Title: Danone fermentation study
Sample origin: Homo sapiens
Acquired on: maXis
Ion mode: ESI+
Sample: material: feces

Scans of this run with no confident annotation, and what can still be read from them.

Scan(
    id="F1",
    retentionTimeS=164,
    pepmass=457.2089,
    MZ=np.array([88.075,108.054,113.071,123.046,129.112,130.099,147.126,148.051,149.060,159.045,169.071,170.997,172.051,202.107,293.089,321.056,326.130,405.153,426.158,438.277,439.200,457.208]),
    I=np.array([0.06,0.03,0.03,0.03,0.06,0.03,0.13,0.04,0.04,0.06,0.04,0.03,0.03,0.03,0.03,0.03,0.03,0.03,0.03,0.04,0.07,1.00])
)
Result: By mass alone: 129.112 C5H13N4+, 113.071 C5H9N2O+, 88.075 C4H10NO+. No confident formula. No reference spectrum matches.

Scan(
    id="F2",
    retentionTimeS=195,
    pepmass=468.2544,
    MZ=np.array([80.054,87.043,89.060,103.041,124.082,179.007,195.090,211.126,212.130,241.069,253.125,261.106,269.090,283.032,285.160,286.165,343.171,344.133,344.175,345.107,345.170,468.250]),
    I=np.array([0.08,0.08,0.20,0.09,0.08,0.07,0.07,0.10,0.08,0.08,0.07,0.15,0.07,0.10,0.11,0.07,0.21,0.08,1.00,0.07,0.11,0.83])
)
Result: By mass alone: 89.060 C4H9O2+, 87.043 C4H7O2+. Possible markers: 89.060 (polyethylene glycol unit). No confident formula. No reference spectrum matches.

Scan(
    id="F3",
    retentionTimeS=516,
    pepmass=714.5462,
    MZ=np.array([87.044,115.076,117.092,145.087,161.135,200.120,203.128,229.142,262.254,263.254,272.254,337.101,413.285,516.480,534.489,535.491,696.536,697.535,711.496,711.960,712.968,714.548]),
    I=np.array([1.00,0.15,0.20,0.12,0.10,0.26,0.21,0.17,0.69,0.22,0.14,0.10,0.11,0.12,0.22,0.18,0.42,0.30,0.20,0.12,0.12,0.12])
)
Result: Tentative composition C40H76NO9+. This scan alone may not settle the call.

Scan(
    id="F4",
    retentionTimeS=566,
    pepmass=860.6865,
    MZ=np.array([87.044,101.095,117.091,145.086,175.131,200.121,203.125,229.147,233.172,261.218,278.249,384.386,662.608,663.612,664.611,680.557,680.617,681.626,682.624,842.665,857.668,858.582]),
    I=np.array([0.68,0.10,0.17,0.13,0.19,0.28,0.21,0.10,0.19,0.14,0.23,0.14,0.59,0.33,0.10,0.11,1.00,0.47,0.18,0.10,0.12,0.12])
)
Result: Precursor loses C6H12O6 to 680.617. By mass alone: 145.086 C7H13O3+, 117.091 C6H13O2+, 87.044 C4H7O2+. No confident formula. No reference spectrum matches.

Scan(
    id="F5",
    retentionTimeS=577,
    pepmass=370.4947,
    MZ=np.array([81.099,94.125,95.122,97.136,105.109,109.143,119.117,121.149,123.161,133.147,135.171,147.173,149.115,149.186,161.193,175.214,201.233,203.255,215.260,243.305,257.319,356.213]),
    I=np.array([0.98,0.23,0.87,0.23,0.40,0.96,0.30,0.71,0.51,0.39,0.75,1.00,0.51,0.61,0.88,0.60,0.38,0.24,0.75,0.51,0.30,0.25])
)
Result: By mass alone: 119.117 C5H15N2O+. No confident formula. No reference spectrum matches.
